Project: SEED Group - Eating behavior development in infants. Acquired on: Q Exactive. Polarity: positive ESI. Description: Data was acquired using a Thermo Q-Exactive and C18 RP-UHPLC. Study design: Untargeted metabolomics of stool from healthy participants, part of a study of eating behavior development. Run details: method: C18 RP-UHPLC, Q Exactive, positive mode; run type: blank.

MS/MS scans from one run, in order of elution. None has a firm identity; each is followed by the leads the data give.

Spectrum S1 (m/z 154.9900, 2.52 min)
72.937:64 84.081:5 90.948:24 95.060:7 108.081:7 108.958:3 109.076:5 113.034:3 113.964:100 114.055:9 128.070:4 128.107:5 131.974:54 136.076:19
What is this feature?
Likely inorganic or metal-containing ion. Confidence 0.80.

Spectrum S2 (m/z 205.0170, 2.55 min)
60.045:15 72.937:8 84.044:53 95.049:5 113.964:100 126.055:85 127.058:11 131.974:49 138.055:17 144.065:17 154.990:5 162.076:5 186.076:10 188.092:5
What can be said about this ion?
Likely inorganic or metal-containing ion. A better scan would help confirm this. Confidence 0.78.

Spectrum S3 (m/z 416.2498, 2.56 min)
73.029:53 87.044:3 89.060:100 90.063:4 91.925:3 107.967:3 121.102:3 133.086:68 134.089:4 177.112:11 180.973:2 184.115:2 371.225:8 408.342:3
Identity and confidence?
C17H38NO10+; most likely C17H34O10 as [M+NH4]+. No structure assigned. Class: Carboxylic acids and derivatives. Confidence 0.90.
Chance of each structure for C17H34O10 [M+NH4]+: O=COCCOCCOCCOCCOCCOCCOCCOCCO (in silico), p=0.21 | something else, p=0.79
Fragment ions: m/z 73.029 C3H5O2+ | m/z 89.060 C4H9O2+ | m/z 133.086 C6H13O3+ | m/z 177.112 C8H17O4+ | m/z 371.225 C16H35O9+

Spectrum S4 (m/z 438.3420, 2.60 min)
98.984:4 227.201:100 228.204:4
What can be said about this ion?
[M+NH4]+ of C22H44O7; probably CCCCCCCCCCCC(=O)OCCOCCOCCOCCOCCO or a near isomer. Class: Fatty Acyls. A better scan would help confirm this. Confidence 0.71.
Chance of each structure for C22H44O7 [M+NH4]+: CCCCCCCCCCCC(=O)OCCOCCOCCOCCOCCO, p=0.71 | something else, p=0.29
Fragment ions: m/z 227.201 C14H27O2+

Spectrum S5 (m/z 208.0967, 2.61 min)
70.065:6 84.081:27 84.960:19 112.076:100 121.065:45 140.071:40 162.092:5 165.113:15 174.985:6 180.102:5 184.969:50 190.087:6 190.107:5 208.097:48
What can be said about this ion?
[M+H]+ of C11H13NO3; best candidate, uncertain: 1-[2-(furan-2-yl)-2-oxoethyl]piperidin-2-one, O=C(CN1CCCCC1=O)c1ccco1. Confidence 0.53.
Chance of each structure for C11H13NO3 [M+H]+: 1-[2-(furan-2-yl)-2-oxoethyl]piperidin-2-one, O=C(CN1CCCCC1=O)c1ccco1, p=0.53 | something else, p=0.47
Fragment ions: m/z 70.065 C4H8N+ | m/z 84.081 C5H10N+ | m/z 112.076 C6H10NO+ | m/z 121.065 C8H9O+ | m/z 140.071 C7H10NO2+ | m/z 162.092 C10H12NO+ | m/z 180.102 C10H14NO2+ | m/z 190.087 C11H12NO2+ | m/z 208.097 precursor

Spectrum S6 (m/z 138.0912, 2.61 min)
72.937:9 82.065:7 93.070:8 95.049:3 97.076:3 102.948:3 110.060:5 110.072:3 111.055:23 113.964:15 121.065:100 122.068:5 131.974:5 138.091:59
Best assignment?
Composition C8H12NO+; not identified further. Class: Benzene and substituted derivatives. A better scan would help confirm this. Confidence 0.98.
Fragment ions: m/z 82.065 C5H8N+ | m/z 93.070 C7H9+ | m/z 110.060 C6H8NO+ | m/z 121.065 C8H9O+ | m/z 138.091 precursor

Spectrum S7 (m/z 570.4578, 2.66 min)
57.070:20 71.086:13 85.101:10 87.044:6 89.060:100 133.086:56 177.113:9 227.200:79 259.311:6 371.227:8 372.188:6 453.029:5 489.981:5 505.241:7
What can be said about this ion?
[M+NH4]+ of C29H60O9; a weak lead is CCCCCCCCCCCCCOCCOCCOCCOCCOCCOCCOCCOCCO or something close to it. Class: Organooxygen compounds. Confidence 0.52.
Chance of each structure for C29H60O9 [M+NH4]+: CCCCCCCCCCCCCOCCOCCOCCOCCOCCOCCOCCOCCO, p=0.42 | CC(C)CCCCCCCCCCOCCOCCOCCOCCOCCOCCOCCOCCO, p=0.05 | CCCCCCCCCCCC(C)OCCOCCOCCOCCOCCOCCOCCOCCO, p=0.04 | something else, p=0.49
Fragment ions: m/z 57.070 C4H9+ | m/z 71.086 C5H11+ | m/z 85.101 C6H13+ | m/z 87.044 C4H7O2+ | m/z 89.060 C4H9O2+ | m/z 133.086 C6H13O3+ | m/z 177.113 C8H17O4+ | m/z 227.200 C14H27O2+ | m/z 371.227 C16H35O9+

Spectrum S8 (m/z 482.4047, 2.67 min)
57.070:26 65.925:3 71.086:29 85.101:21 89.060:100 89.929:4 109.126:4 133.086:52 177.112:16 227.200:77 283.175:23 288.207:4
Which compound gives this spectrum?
C25H56NO7+; most likely C25H52O7 as [M+NH4]+. No structure assigned. A better scan would help confirm this. Confidence 0.89.
Chance of each structure for C25H52O7 [M+NH4]+: CCCCCCCCCCCCCOCCOCCOCCOCCOCCOCCO, p=0.42 | CC(C)CCCCCCCCCCOCCOCCOCCOCCOCCOCCO, p=0.04 | something else, p=0.54
Fragment ions: m/z 57.070 C4H9+ | m/z 71.086 C5H11+ | m/z 85.101 C6H13+ | m/z 227.200 C14H27O2+ | m/z 283.175 C12H27O7+

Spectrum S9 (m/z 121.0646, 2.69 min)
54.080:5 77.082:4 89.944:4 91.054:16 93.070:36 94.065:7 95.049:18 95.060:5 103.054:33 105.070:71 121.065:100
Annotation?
Composition C8H9O+; not identified further. Confidence 1.00.
Fragment ions: m/z 91.054 C7H7+ | m/z 93.070 C7H9+ | m/z 95.049 C6H7O+ | m/z 103.054 C8H7+ | m/z 121.065 precursor

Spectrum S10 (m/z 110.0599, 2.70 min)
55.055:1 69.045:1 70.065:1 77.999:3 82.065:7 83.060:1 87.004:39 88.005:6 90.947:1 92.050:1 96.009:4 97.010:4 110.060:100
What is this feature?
Composition C6H8NO+; not identified further. A better scan would help confirm this.

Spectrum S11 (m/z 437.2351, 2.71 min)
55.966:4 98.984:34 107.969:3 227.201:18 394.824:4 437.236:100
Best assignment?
Likely Nonaethylene glycol, OCCOCCOCCOCCOCCOCCOCCOCCOCCO (C18H38O10, [M+Na]+). Class: Organooxygen compounds. Another ion of the same compound would help confirm this. Confidence 0.78.
Fragment ions: m/z 227.201 C14H27O2+ | m/z 437.236 precursor

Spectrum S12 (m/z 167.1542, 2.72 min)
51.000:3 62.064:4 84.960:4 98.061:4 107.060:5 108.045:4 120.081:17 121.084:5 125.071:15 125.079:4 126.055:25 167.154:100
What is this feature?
Ion formula probably C10H19N2+.

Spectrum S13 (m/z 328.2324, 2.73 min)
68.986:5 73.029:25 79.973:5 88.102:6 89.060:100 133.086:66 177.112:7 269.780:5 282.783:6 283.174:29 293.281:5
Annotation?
C14H34NO7+; most likely C14H30O7 as [M+NH4]+. No structure assigned. Class: Organooxygen compounds. Confidence 0.87.
Chance of each structure for C14H30O7 [M+NH4]+: CCOCCOCCOCCOCCOCCOCCO, p=0.36 | something else, p=0.64
Fragment ions: m/z 73.029 C3H5O2+ | m/z 89.060 C4H9O2+ | m/z 133.086 C6H13O3+ | m/z 177.112 C8H17O4+ | m/z 283.174 C12H27O7+

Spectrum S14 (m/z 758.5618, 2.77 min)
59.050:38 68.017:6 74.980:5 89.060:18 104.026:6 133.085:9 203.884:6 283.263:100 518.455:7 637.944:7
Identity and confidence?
C38H80NO13+; most likely C38H76O13 as [M+NH4]+. No structure assigned. Confidence 0.87.
Chance of each structure for C38H76O13 [M+NH4]+: CCCCCCCCCCCCCCCC(=O)OCCOCCOCCOCCOCCOCCOCCOCCOCCOCCOCCO, p=0.60 | something else, p=0.40
Fragment ions: m/z 59.050 C3H7O+ | m/z 89.060 C4H9O2+ | m/z 133.085 C6H13O3+ | m/z 283.263 C18H35O2+

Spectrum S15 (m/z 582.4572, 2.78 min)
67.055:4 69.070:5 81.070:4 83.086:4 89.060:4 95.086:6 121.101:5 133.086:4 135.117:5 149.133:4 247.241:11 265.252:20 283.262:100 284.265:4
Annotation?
Ion formula probably C30H64NO9+. Confidence 0.51.
Fragment ions: m/z 69.070 C5H9+ | m/z 95.086 C7H11+ | m/z 121.101 C9H13+ | m/z 135.117 C10H15+ | m/z 149.133 C11H17+ | m/z 247.241 C18H31+ | m/z 265.252 C18H33O+ | m/z 283.262 C18H35O2+

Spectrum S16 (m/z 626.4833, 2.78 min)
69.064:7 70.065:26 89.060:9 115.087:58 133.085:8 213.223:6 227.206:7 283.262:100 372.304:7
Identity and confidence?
Ion formula probably C32H68NO10+. Confidence 0.89.
Fragment ions: m/z 89.060 C4H9O2+ | m/z 133.085 C6H13O3+ | m/z 283.262 C18H35O2+

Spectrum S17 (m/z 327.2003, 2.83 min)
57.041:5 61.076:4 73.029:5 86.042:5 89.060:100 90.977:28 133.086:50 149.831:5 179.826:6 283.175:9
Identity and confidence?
[M+H]+ of C14H30O8; best candidate, uncertain: heptaethylene glycol, OCCOCCOCCOCCOCCOCCOCCO. Class: Organooxygen compounds. Confidence 0.58.
Chance of each structure for C14H30O8 [M+H]+: heptaethylene glycol, OCCOCCOCCOCCOCCOCCOCCO, p=0.58 | something else, p=0.42
Fragment ions: m/z 73.029 C3H5O2+ | m/z 89.060 C4H9O2+ | m/z 133.086 C6H13O3+ | m/z 283.175 C12H27O7+

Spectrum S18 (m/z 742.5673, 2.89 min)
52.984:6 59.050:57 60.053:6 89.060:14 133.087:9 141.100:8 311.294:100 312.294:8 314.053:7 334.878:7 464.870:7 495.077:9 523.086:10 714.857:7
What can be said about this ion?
[M+NH4]+ of C38H76O12; a weak lead is CCCCCCCCCCCCCCCCCC(=O)OCCOCCOCCOCCOCCOCCOCCOCCOCCOCCO or something close to it. Class: Fatty Acyls. A better scan would help confirm this. Confidence 0.63.
Chance of each structure for C38H76O12 [M+NH4]+: CCCCCCCCCCCCCCCCCC(=O)OCCOCCOCCOCCOCCOCCOCCOCCOCCOCCO, p=0.63 | something else, p=0.37
Fragment ions: m/z 59.050 C3H7O+ | m/z 89.060 C4H9O2+ | m/z 133.087 C6H13O3+ | m/z 311.294 C20H39O2+

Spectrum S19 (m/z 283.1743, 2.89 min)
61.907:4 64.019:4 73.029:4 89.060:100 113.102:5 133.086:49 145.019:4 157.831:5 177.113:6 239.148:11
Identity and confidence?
[M+H]+ of C12H26O7; probably Hexaethylene glycol, OCCOCCOCCOCCOCCOCCO or a near isomer. Class: Organooxygen compounds. Confidence 0.84.
Chance of each structure for C12H26O7 [M+H]+: Hexaethylene glycol, OCCOCCOCCOCCOCCOCCO, p=0.43 | something else, p=0.57
Fragment ions: m/z 73.029 C3H5O2+ | m/z 89.060 C4H9O2+ | m/z 133.086 C6H13O3+ | m/z 177.113 C8H17O4+ | m/z 239.148 C10H23O6+

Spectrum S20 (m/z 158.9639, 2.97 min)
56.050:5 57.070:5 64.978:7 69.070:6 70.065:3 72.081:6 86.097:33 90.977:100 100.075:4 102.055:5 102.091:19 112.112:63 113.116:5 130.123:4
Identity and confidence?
No annotation.

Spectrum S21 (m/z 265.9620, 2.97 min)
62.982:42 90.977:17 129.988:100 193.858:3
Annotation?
Likely inorganic or metal-containing ion. Confidence 0.80.

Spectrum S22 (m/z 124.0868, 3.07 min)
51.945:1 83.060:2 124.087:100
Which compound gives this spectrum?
Composition C6H10N3+; not identified further. A better scan would help confirm this. Confidence 0.98.
Fragment ions: m/z 83.060 C4H7N2+ | m/z 124.087 precursor

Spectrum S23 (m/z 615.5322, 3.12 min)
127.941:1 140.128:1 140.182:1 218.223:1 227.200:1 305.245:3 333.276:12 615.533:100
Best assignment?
Ion formula probably C38H72NaO4+. Confidence 0.83.
Fragment ions: m/z 227.200 C14H27O2+ | m/z 305.245 C18H34NaO2+ | m/z 333.276 C20H38NaO2+ | m/z 615.533 precursor

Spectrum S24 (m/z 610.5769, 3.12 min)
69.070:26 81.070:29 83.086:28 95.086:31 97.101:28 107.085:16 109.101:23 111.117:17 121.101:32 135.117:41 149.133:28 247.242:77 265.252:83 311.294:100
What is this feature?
[M+NH4]+ of C38H72O4; a weak lead is 2-[(Z)-octadec-9-enoyl]oxyethyl octadecanoate, CCCCCCCCC=CCCCCCCCC(=O)OCCOC(=O)CCCCCCCCCCCCCCCCC or something close to it. Class: Fatty Acyls. Confidence 0.52.
Fragment ions: m/z 69.070 C5H9+ | m/z 81.070 C6H9+ | m/z 83.086 C6H11+ | m/z 95.086 C7H11+ | m/z 97.101 C7H13+ | m/z 107.085 C8H11+ | m/z 109.101 C8H13+ | m/z 111.117 C8H15+ | m/z 121.101 C9H13+ | m/z 135.117 C10H15+ | m/z 149.133 C11H17+ | m/z 247.242 C18H31+ | m/z 265.252 C18H33O+ | m/z 311.294 C20H39O2+

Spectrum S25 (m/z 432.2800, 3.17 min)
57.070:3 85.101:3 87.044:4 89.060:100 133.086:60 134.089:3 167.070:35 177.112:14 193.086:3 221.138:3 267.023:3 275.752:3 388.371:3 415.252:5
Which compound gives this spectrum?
Likely Nonaethylene glycol, OCCOCCOCCOCCOCCOCCOCCOCCOCCO (C18H38O10, [M+NH4]+). Class: Organooxygen compounds. Confidence 0.85.
Chance of each structure for C18H38O10 [M+NH4]+: Nonaethylene glycol, OCCOCCOCCOCCOCCOCCOCCOCCOCCO, p=0.85 | something else, p=0.15
Fragment ions: m/z 87.044 C4H7O2+ | m/z 89.060 C4H9O2+ (piece *CCOCCO) | m/z 133.086 C6H13O3+ (piece *CCOCCOCCO) | m/z 167.070 C9H11O3+ | m/z 177.112 C8H17O4+ (piece *CCOCCOCCOCCO) | m/z 415.252 C18H39O10+

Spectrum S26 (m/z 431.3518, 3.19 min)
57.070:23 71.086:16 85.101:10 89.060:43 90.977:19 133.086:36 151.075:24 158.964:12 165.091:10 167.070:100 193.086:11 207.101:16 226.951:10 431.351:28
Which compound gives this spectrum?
Ion formula probably C28H47O3+. Confidence 0.73.
Chance of each structure for C28H46O3 [M+H]+: CC(=CCC1=C(O)C(C)=C(C)C(=O)C1=O)CCCC(C)CCCC(C)CCCC(C)C, p=0.14 | CC1=C(C)C2=C(CCC(C)(CCCC(C)CCCC(C)CCCC(C)C)O2)C(=O)C1=O, p=0.10 | COC1=C(CC=C(C)CCCC(C)CCCC(C)CCCC(C)C)C(=O)C(C)=CC1=O, p=0.06 | something else, p=0.70
Fragment ions: m/z 57.070 C4H9+ | m/z 71.086 C5H11+ | m/z 85.101 C6H13+ | m/z 151.075 C9H11O2+ | m/z 165.091 C10H13O2+ | m/z 167.070 C9H11O3+ | m/z 193.086 C11H13O3+ | m/z 207.101 C12H15O3+ | m/z 431.351 precursor

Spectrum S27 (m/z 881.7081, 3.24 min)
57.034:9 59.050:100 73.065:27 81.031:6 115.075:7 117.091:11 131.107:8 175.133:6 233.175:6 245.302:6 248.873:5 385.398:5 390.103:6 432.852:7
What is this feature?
Fragments with one fitting formula: 131.107 C7H15O2+, 117.091 C6H13O2+, 73.065 C4H9O+, 59.050 C3H7O+, 57.034 C3H5O+.

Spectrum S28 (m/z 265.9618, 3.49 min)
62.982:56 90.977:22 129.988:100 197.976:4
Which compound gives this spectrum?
Likely inorganic or metal-containing ion. Confidence 0.80.

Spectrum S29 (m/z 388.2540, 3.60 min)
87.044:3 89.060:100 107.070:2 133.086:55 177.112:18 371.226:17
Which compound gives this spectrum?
Likely Octaethylene glycol, OCCOCCOCCOCCOCCOCCOCCOCCO (C16H34O9, [M+NH4]+). Class: Organooxygen compounds. Confidence 0.90.
Chance of each structure for C16H34O9 [M+NH4]+: Octaethylene glycol, OCCOCCOCCOCCOCCOCCOCCOCCO, p=0.90 | something else, p=0.10
Fragment ions: m/z 89.060 C4H9O2+ (piece *CCOCCO) | m/z 133.086 C6H13O3+ (piece *CCOCCOCCO) | m/z 177.112 C8H17O4+ (piece *CCOCCOCCOCCO) | m/z 371.226 C16H35O9+
